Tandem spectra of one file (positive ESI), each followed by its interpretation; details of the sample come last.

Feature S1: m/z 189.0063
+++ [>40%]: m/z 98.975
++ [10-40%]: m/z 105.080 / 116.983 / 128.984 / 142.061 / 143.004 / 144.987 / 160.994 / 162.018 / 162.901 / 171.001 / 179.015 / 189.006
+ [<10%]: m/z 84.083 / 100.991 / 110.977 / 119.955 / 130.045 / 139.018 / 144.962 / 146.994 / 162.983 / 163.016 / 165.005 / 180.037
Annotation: Ion formula probably C6H6ClN2O3+. This scan alone may not settle the call. Elutes at 1.9 min.

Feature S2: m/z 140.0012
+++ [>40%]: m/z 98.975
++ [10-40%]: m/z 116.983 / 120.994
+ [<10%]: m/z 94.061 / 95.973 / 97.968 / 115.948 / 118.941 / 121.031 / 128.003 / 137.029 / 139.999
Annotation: Reads as inorganic or metal-containing ion. (p = 0.80). Elutes at 1.8 min.

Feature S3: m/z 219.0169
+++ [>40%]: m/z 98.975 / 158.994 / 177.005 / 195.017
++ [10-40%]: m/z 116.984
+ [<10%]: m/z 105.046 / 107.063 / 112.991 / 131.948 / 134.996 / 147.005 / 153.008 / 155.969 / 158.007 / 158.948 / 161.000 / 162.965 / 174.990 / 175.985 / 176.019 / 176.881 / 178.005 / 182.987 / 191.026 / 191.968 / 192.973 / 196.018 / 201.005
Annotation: Reads as metal adduct ion. (p = 0.79). Elutes at 1.7 min.

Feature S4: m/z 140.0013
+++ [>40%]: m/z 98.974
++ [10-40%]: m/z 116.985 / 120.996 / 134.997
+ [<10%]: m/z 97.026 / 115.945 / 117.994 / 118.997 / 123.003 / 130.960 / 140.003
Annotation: Reads as inorganic or metal-containing ion. (p = 0.80). Elutes at 1.8 min.

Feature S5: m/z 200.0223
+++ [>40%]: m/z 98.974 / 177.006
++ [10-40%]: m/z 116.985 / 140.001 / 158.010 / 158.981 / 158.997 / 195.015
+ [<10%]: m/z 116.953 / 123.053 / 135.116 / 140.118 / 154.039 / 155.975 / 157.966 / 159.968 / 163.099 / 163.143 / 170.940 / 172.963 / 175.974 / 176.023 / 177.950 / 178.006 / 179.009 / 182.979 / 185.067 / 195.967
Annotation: Probably not a sample metabolite as such: calcium adduct ion, CaC6H10NO4+. (p = 0.96). Elutes at 1.9 min.

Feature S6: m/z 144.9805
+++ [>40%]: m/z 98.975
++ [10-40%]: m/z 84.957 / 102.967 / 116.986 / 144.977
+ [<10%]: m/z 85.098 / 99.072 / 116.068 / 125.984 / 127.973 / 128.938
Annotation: Reads as inorganic or metal-containing ion. (p = 0.80). Elutes at 1.9 min.

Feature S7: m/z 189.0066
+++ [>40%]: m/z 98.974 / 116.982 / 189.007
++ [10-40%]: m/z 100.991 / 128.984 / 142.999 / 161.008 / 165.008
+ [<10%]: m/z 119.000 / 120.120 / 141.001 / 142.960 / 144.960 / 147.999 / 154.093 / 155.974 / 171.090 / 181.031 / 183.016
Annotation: Probably not a sample metabolite as such: calcium adduct ion, CaC5H9O5+. (p = 0.92). Elutes at 1.9 min.

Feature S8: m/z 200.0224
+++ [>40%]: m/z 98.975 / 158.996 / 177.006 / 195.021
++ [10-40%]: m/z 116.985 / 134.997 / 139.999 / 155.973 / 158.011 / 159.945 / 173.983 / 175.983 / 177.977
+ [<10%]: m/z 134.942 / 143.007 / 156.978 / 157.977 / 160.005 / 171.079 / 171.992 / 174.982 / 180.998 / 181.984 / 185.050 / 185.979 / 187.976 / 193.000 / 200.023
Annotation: Probably not a sample metabolite as such: calcium adduct ion, CaC6H10NO4+. (p = 0.97). Elutes at 1.9 min.

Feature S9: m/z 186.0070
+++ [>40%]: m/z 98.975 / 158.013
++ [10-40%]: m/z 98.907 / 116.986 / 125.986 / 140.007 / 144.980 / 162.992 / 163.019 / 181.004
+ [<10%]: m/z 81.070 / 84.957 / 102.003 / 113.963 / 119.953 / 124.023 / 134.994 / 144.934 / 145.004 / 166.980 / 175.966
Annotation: Probably not a sample metabolite as such: calcium adduct ion, CaC6H7N2ONa+. (p = 0.91). Elutes at 1.9 min.

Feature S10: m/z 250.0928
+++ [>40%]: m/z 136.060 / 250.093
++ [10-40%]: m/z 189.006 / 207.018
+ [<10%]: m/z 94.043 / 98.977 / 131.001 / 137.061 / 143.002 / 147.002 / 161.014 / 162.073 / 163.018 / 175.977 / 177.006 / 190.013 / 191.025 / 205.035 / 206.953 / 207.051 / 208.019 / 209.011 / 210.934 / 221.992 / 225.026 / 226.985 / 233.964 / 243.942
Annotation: Candidate ion formulas, none certain: C9H16NO7+ 0.16. Elutes at 1.9 min.

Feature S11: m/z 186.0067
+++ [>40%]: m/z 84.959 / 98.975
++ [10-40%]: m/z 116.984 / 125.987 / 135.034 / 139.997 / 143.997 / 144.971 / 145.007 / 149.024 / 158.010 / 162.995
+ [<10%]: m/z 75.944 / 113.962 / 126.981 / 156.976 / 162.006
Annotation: Probably not a sample metabolite as such: calcium adduct ion, CaC6H7N2ONa+. (p = 0.91). Elutes at 1.8 min.

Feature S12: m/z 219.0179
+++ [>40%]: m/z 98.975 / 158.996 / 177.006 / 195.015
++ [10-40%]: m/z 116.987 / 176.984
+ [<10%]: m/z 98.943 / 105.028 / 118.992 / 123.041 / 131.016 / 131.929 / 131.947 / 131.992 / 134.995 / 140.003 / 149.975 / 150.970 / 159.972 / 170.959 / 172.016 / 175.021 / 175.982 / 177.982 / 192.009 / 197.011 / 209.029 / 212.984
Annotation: Reads as metal adduct ion. (p = 0.79). Elutes at 1.7 min.

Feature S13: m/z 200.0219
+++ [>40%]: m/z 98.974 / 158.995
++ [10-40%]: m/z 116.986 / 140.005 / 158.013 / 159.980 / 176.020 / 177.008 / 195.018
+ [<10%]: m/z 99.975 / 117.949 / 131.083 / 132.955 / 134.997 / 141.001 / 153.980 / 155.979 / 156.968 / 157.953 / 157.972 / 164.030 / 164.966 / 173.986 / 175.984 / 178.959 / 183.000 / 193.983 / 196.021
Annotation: Probably not a sample metabolite as such: calcium adduct ion, CaC6H10NO4+. (p = 0.97). Elutes at 1.8 min.

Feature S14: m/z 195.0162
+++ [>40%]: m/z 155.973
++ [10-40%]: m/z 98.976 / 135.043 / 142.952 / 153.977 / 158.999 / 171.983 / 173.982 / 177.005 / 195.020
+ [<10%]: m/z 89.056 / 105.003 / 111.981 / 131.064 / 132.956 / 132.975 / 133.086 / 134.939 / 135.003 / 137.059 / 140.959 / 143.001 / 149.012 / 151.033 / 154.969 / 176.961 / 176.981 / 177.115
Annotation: Reads as inorganic or metal-containing ion. This scan alone may not settle the call. (p = 0.78). Elutes at 2.0 min.

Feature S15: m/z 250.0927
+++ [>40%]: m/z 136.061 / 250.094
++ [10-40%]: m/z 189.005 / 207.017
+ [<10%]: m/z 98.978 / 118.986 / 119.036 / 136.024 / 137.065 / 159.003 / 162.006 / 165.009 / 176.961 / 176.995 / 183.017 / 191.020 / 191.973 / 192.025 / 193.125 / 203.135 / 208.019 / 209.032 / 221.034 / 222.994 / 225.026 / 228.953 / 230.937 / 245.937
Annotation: Candidate ion formulas, none certain: C9H16NO7+ 0.10. Elutes at 1.9 min.

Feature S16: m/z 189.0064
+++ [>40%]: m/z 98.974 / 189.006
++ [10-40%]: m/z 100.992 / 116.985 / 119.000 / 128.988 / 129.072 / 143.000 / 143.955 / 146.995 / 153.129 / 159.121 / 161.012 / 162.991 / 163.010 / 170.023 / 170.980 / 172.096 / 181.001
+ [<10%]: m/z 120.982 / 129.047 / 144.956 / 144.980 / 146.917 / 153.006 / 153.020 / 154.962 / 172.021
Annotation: Ion formula probably C6H6ClN2O3+. (p = 0.59). Elutes at 1.9 min.
Annotated peaks: 189.006 C6H6ClN2O3+ (precursor); 162.991 C4H4ClN2O3+; 161.012 C5H6ClN2O2+; 146.995 C4H4ClN2O2+; 144.980 C4H2ClN2O2+; 143.000 C5H4ClN2O+; 119.000 C3H4ClN2O+; 116.985 C3H2ClN2O+; 98.974 C3ClN2+

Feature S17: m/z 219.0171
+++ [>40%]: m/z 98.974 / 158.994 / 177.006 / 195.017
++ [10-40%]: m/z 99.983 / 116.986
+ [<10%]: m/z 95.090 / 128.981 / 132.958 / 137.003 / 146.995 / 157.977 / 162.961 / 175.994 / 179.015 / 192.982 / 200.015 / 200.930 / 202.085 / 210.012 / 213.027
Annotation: Reads as metal adduct ion. This scan alone may not settle the call. (p = 0.77). Elutes at 1.9 min.

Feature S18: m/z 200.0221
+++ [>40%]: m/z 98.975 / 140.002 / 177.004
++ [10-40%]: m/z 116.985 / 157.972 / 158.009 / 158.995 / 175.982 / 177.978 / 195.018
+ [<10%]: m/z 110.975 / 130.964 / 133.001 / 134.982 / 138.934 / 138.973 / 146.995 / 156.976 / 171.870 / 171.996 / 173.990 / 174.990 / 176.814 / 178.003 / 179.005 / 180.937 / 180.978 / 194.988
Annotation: Probably not a sample metabolite as such: calcium adduct ion, CaC6H10NO4+. (p = 0.97). Elutes at 1.8 min.

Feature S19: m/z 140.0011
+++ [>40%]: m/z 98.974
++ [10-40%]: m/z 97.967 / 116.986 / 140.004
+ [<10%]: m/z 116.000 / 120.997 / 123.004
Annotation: Reads as inorganic or metal-containing ion. (p = 0.80). Elutes at 1.8 min.

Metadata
Source: Mus musculus
Mass spectrometer: maXis
Study: CalTech murine model autism study
Tags: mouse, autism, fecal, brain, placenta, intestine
